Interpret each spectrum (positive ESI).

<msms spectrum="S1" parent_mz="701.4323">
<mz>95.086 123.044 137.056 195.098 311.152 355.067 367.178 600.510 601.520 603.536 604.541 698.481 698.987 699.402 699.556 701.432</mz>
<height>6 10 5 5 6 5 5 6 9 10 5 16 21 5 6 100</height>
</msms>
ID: Small ions: 123.044 C7H7O2+, 95.086 C7H11+. Retention time: 10.8 min.

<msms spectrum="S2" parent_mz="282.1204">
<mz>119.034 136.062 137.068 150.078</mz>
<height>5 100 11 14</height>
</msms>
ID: C11H16N5O4+; most likely C11H15N5O4 as [M+H]+. No structure assigned. Retention time: 0.6 min.
Assigned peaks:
m/z 150.078 C6H8N5+ (C5H8O4 lost)
m/z 136.062 C5H6N5+ (C6H10O4 lost)
m/z 119.034 C4H7O4+ (C7H9N5 lost)

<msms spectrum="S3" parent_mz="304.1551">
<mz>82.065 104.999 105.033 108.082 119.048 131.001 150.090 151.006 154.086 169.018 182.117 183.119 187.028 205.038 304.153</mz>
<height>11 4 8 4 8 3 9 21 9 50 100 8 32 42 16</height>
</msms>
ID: Tentatively Cocaine, COC(=O)C1C(OC(=O)c2ccccc2)CC2CCC1N2C or a related isomer (C17H21NO4, [M+H]+). Likely class: Benzene and substituted derivatives. Retention time: 4.0 min.
Assigned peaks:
m/z 304.153 C17H22NO4+ precursor
m/z 205.038 C10H7NO4+•
m/z 182.117 C10H16NO2+ (C7H6O2 lost)
m/z 154.086 C8H12NO2+ (C9H10O2 lost)
m/z 82.065 C5H8N+
Chance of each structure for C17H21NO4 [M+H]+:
Cocaine, COC(=O)C1C(OC(=O)c2ccccc2)CC2CCC1N2C (34%)
CCOC(=O)C1C2CCC(CC1OC(=O)c1ccccc1)N2 (25%)
other (41%)

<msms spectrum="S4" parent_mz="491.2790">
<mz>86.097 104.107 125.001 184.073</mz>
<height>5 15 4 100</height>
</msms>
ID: Small ions: 104.107 C5H14NO+, 86.097 C5H12N+. Retention time: 7.0 min.

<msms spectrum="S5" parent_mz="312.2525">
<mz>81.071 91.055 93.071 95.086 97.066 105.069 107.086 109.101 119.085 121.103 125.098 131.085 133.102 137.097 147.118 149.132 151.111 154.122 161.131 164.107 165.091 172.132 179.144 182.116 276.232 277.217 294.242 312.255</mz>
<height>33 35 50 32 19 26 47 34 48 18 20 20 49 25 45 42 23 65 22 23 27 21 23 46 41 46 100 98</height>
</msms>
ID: Mass differences fit H2O to 294.242, 2 H2O to 276.232. Small ions: 149.132 C11H17+, 137.097 C9H13O+, 109.101 C8H13+, 107.086 C8H11+, 95.086 C7H11+, 93.071 C7H9+, 91.055 C7H7+. Possible markers: 91.055 (benzyl or tropylium). Retention time: 5.3 min.

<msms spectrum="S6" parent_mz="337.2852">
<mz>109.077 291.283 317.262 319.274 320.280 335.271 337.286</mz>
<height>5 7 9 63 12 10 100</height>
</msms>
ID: C20H37N2O2+; most likely C20H36N2O2 as [M+H]+. No structure assigned. Retention time: 5.9 min.
Assigned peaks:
m/z 337.286 C20H37N2O2+ precursor
m/z 319.274 C20H35N2O+ (H2O lost)
m/z 109.077 C6H9N2+
Chance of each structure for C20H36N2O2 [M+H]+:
15-(1,2-dimethylimidazol-4-yl)pentadecanoic acid, Cc1nc(CCCCCCCCCCCCCCC(=O)O)cn1C (11%)
other (89%)

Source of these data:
Source given for the study: food metagenome
MS platform: maXis
Study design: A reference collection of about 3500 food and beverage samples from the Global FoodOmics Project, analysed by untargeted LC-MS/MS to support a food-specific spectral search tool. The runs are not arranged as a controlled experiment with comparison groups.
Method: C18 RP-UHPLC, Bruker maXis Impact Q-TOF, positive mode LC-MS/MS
Material: food and beverage
Extract: ethanol
Dataset: Global Foodomics dataset 3500
MassIVE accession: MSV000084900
